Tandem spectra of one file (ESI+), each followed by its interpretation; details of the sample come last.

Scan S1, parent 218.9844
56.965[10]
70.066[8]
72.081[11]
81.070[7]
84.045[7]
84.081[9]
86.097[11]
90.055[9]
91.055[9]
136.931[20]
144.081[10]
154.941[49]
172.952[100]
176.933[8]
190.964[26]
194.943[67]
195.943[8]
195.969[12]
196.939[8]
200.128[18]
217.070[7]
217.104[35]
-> Not annotated. RT = 2.0 min

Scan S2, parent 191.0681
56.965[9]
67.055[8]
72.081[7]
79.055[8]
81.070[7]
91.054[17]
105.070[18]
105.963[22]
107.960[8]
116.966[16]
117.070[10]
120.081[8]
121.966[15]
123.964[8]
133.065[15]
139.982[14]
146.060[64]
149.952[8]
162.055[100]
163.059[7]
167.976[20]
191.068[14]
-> Best ion formula, uncertain: C9H12NaO3+. Another ion of the same compound would help confirm this. Some main peaks are unassigned, so the spectrum may be mixed. RT = 2.0 min

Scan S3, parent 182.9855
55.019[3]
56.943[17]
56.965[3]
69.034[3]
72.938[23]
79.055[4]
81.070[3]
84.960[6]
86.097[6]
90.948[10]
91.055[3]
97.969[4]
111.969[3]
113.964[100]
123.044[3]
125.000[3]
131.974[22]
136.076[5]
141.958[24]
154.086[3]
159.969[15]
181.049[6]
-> Probably not a sample metabolite as such: iron adduct ion, FeC5H7N2O2+. Estimated probability 0.76. RT = 2.0 min

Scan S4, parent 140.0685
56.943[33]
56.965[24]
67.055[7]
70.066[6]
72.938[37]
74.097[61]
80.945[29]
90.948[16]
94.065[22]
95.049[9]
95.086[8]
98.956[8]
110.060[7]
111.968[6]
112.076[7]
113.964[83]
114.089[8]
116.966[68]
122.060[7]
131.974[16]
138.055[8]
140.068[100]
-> Reads as inorganic or metal-containing ion. A better scan would help confirm this. Estimated probability 0.78. RT = 2.0 min

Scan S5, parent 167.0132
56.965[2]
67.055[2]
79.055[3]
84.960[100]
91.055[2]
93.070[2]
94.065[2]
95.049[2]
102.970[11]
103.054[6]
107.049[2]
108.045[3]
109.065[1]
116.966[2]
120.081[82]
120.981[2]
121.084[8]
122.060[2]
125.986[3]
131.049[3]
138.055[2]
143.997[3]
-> Probably not a sample metabolite as such: calcium adduct ion, CaC5H7N2O2+. Estimated probability 0.86. RT = 2.0 min

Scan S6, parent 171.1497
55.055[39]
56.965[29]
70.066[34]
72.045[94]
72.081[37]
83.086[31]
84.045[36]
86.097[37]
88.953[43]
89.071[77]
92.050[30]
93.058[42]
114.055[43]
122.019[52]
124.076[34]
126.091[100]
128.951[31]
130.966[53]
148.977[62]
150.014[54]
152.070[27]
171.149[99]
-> Ion C9H19N2O+, likely [M+H]+ of C9H18N2O; structure open. A better scan would help confirm this. Estimated probability 0.71. RT = 2.0 min.
Peaks: 55.055 = C4H7+; 70.066 = C4H8N+; 72.045 = C3H6NO+ (loss of C6H13N); 72.081 = C4H10N+ (loss of C5H9NO); 83.086 = C6H11+ (loss of C3H8N2O); 84.045 = C4H6NO+ (loss of C5H13N); 86.097 = C5H12N+ (loss of C4H7NO); 89.071 = C3H9N2O+ (loss of C6H10); 92.050 = C6H6N+ (loss of C3H13NO); 93.058 = C6H7N+•; 126.091 = C7H12NO+ (loss of C2H7N); 171.149 = precursor

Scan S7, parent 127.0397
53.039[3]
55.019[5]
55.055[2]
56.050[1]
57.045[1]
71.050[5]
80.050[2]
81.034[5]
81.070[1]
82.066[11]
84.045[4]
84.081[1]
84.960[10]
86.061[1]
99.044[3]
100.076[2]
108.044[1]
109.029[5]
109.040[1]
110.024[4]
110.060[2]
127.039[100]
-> Mass differences fit H2O to 109.029, CO to 99.044, CH2O2 to 81.034, C2H2O3 to 53.039. Low-mass fragments fit 99.044 C5H7O2+, 81.034 C5H5O+, 71.050 C4H7O+, 57.045 C2H5N2+, 55.055 C4H7+, 55.019 C3H3O+, 53.039 C4H5+. RT = 2.1 min

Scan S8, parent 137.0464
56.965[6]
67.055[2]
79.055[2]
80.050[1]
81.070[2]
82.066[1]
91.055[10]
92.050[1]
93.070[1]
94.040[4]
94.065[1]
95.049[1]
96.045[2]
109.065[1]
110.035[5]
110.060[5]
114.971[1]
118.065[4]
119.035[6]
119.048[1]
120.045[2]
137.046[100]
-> Ion C5H5N4O+, likely [M+H]+ of C5H4N4O; structure open. RT = 2.1 min

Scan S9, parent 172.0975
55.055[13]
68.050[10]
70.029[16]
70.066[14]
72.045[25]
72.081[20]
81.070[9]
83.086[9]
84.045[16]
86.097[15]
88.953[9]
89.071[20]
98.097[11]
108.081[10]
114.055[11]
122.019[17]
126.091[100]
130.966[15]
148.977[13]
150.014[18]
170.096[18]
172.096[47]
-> Ion C8H14NO3+, likely [M+H]+ of C8H13NO3; structure open. A better scan would help confirm this. Estimated probability 0.71. RT = 2.1 min.
Peaks: 55.055 = C4H7+; 68.050 = C4H6N+; 70.029 = C3H4NO+; 70.066 = C4H8N+; 72.045 = C3H6NO+; 72.081 = C4H10N+; 81.070 = C6H9+ (loss of C2H5NO3); 83.086 = C6H11+ (loss of C2H3NO3); 84.045 = C4H6NO+ (loss of C4H8O2); 86.097 = C5H12N+ (loss of C3H2O3); 98.097 = C6H12N+ (loss of C2H2O3); 108.081 = C7H10N+ (loss of CH2O2 + H2O); 114.055 = C5H8NO2+ (loss of C3H6O); 126.091 = C7H12NO+ (loss of CH2O2); 172.096 = precursor

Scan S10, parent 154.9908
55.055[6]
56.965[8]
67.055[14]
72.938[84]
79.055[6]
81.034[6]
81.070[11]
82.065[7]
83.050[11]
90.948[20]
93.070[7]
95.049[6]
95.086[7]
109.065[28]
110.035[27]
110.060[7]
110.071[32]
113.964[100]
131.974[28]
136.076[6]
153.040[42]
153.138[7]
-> Probably not a sample metabolite as such: iron adduct ion, FeC4H7N2O+. Estimated probability 0.94. RT = 2.1 min

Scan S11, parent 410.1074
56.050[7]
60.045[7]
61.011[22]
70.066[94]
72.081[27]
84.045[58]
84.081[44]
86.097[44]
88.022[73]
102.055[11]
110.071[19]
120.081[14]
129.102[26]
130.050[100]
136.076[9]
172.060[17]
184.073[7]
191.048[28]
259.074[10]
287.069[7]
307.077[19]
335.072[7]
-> Ion C14H24N3O7S2+, likely [M+H]+ of C14H23N3O7S2; structure open. Estimated probability 0.82. RT = 2.2 min.
Ranked candidates for C14H23N3O7S2 [M+H]+: CSCSCC(NC(=O)CCC(NC(C)=O)C(=O)O)C(=O)NCC(=O)O (in silico) 13%; CSCSCC(NC(=O)C(CCC(=O)O)NC(C)=O)C(=O)NCC(=O)O 8%; CSSCCC(NC(=O)CCC(NC(C)=O)C(=O)O)C(=O)NCC(=O)O (in silico) 3%; other 76%
Peaks: 56.050 = C3H6N+; 60.045 = C2H6NO+; 61.011 = C2H5S+; 70.066 = C4H8N+; 72.081 = C4H10N+; 84.045 = C4H6NO+; 84.081 = C5H10N+; 86.097 = C5H12N+; 88.022 = C3H6NS+; 102.055 = C4H8NO2+; 110.071 = C5H8N3+; 120.081 = C8H10N+; 129.102 = C6H13N2O+; 130.050 = C5H8NO3+; 136.076 = C8H10NO+; 172.060 = C7H10NO4+; 191.048 = C6H11N2O3S+; 259.074 = C10H15N2O4S+; 287.069 = C11H15N2O5S+; 307.077 = C11H19N2O4S2+; 335.072 = C12H19N2O5S2+ (loss of C2H5NO2)

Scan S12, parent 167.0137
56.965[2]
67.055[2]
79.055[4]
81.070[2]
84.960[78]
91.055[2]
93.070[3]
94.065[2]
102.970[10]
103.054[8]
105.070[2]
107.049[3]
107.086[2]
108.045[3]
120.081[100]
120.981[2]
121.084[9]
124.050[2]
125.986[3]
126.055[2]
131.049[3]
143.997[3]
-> Reads as inorganic or metal-containing ion. A better scan would help confirm this. Estimated probability 0.73. RT = 2.2 min

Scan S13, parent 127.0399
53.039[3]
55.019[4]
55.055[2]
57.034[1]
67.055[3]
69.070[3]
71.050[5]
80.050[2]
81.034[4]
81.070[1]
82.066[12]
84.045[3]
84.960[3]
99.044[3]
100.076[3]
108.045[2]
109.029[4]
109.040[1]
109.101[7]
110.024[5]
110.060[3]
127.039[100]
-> Mass differences fit H2O to 109.029, CO to 99.044, CH2O2 to 81.034, C2H2O3 to 53.039. Low-mass fragments fit 109.029 C6H5O2+, 99.044 C5H7O2+, 81.034 C5H5O+, 71.050 C4H7O+, 67.055 C5H7+, 57.034 C3H5O+, 55.055 C4H7+, 55.019 C3H3O+, 53.039 C4H5+. RT = 2.3 min

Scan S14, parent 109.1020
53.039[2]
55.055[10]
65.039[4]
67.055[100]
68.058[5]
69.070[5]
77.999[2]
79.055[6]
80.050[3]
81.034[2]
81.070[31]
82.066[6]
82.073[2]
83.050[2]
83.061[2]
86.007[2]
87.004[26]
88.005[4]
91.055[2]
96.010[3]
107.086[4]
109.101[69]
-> Mass differences fit C2H4 to 81.070, C3H6 to 67.055. Low-mass fragments fit 81.070 C6H9+, 79.055 C6H7+, 67.055 C5H7+, 55.055 C4H7+. RT = 2.3 min

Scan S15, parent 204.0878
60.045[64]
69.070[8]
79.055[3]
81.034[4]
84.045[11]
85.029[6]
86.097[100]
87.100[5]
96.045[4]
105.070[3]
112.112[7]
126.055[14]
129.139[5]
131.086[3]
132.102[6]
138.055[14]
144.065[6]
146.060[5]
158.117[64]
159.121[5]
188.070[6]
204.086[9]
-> Best ion formula, uncertain: C8H14NO5+. Estimated probability 0.85. RT = 2.3 min.
Peaks: 60.045 = C2H6NO+; 69.070 = C5H9+; 81.034 = C5H5O+; 84.045 = C4H6NO+; 85.029 = C4H5O2+; 86.097 = C5H12N+; 126.055 = C6H8NO2+ (loss of C2H6O3); 132.102 = C6H14NO2+ (loss of C2O3); 138.055 = C7H8NO2+ (loss of CH6O3); 144.065 = C6H10NO3+ (loss of C2H4O2); 204.086 = precursor

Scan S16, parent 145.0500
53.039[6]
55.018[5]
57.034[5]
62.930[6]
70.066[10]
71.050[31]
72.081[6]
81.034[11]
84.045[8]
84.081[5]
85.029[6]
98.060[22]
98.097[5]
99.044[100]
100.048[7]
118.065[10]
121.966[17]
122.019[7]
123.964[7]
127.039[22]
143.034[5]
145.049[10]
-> Mass differences fit H2O to 127.039, CH2O2 to 99.044, CH2O2 + H2O to 81.034, C2H2O3 to 71.050. Low-mass fragments fit 99.044 C5H7O2+, 85.029 C4H5O2+, 84.045 C4H6NO+, 81.034 C5H5O+, 71.050 C4H7O+, 57.034 C3H5O+, 55.018 C3H3O+, 53.039 C4H5+. RT = 2.4 min

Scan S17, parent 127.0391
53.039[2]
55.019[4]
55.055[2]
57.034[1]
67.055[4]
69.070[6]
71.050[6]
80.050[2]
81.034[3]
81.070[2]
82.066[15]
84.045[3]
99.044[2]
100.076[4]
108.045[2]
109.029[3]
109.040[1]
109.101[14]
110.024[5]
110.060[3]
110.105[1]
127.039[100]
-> Best ion formula, uncertain: C6H7O3+. RT = 2.5 min

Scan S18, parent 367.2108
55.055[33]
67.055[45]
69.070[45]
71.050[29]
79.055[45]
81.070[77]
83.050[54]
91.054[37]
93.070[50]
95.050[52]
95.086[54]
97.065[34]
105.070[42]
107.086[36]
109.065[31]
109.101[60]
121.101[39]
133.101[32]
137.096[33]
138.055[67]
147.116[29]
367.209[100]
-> Ion C18H32NaO6+, likely [M+Na]+ of C18H32O6; structure open. Estimated probability 0.85. RT = 2.5 min.
Peaks: 55.055 = C4H7+; 67.055 = C5H7+; 69.070 = C5H9+; 71.050 = C4H7O+; 79.055 = C6H7+; 81.070 = C6H9+; 83.050 = C5H7O+; 91.054 = C7H7+; 93.070 = C7H9+; 95.050 = C6H7O+; 95.086 = C7H11+; 97.065 = C6H9O+; 105.070 = C8H9+; 107.086 = C8H11+; 109.065 = C7H9O+; 109.101 = C8H13+; 121.101 = C9H13+; 133.101 = C10H13+; 137.096 = C9H13O+; 147.116 = C11H15+; 367.209 = precursor

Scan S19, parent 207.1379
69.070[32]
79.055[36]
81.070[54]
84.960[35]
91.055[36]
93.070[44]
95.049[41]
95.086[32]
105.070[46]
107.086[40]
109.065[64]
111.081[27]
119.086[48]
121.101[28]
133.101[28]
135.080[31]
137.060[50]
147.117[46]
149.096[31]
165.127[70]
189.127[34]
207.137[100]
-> Mass differences fit H2O to 189.127, C2H2O to 165.127, C2H4O2 to 147.117. Low-mass fragments fit 147.117 C11H15+, 133.101 C10H13+, 121.101 C9H13+, 119.086 C9H11+, 107.086 C8H11+, 105.070 C8H9+, 95.086 C7H11+, 95.049 C6H7O+, 93.070 C7H9+, 91.055 C7H7+, 81.070 C6H9+, 79.055 C6H7+, 69.070 C5H9+. Possible markers: 91.055 (benzyl or tropylium). RT = 2.5 min

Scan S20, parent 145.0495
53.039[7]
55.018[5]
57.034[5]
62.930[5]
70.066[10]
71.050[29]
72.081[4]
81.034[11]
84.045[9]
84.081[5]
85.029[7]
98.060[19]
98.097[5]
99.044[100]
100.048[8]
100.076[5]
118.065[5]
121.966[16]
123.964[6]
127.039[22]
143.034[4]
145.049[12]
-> Mass differences fit H2O to 127.039, CH2O2 to 99.044, CH2O2 + H2O to 81.034, C2H2O3 to 71.050. Low-mass fragments fit 99.044 C5H7O2+, 85.029 C4H5O2+, 84.045 C4H6NO+, 81.034 C5H5O+, 71.050 C4H7O+, 57.034 C3H5O+, 55.018 C3H3O+, 53.039 C4H5+. RT = 2.6 min

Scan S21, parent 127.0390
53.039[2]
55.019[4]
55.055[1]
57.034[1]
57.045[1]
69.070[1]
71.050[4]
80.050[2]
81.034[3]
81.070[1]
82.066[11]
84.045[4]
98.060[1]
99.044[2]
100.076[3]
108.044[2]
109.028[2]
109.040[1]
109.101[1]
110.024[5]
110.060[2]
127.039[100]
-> Best ion formula, uncertain: C6H7O3+. RT = 2.6 min

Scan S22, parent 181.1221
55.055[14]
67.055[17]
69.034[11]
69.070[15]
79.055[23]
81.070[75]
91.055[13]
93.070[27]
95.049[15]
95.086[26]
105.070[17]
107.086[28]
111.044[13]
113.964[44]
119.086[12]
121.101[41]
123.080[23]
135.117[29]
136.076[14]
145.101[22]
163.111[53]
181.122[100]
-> Ion C11H17O2+, likely [M+H]+ of C11H16O2; structure open. Estimated probability 0.84. RT = 2.7 min.
Ranked candidates for C11H16O2 [M+H]+: Dihydroactinidiolide, CC1(C)CCCC2(C)OC(=O)C=C12 17%; undeca-3,4-diene-2,10-dione, CC(=O)C=C=CCCCCC(C)=O 6%; undeca-2,9-dienedial, O=CC=CCCCCCC=CC=O 4%; other 73%
Peaks: 55.055 = C4H7+; 67.055 = C5H7+; 69.034 = C4H5O+; 69.070 = C5H9+; 79.055 = C6H7+; 81.070 = C6H9+; 91.055 = C7H7+ (loss of C4H10O2); 93.070 = C7H9+ (loss of C4H8O2); 95.049 = C6H7O+ (loss of C5H10O); 95.086 = C7H11+ (loss of C4H6O2); 105.070 = C8H9+ (loss of C3H8O2); 107.086 = C8H11+ (loss of C3H6O2); 111.044 = C6H7O2+ (loss of C5H10); 119.086 = C9H11+ (loss of C2H6O2); 121.101 = C9H13+ (loss of C2H4O2); 123.080 = C8H11O+ (loss of C3H6O); 135.117 = C10H15+ (loss of CH2O2); 145.101 = C11H13+ (loss of 2 H2O); 163.111 = C11H15O+ (loss of H2O); 181.122 = precursor

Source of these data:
Sample origin: Mus musculus
Acquired on: Q Exactive Plus
Preparation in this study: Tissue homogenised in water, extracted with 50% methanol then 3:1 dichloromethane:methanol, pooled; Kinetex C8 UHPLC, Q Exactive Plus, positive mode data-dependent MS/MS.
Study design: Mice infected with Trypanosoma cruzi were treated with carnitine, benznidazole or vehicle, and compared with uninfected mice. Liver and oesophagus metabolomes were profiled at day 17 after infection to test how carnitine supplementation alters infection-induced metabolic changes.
Sample: health: acute Chagas disease; treatment: infected, benznidazole; material: liver; method: C8 column, positive mode, Q Exactive Plus; strain: C3H/HeJ; time: 17 days after infection
Title: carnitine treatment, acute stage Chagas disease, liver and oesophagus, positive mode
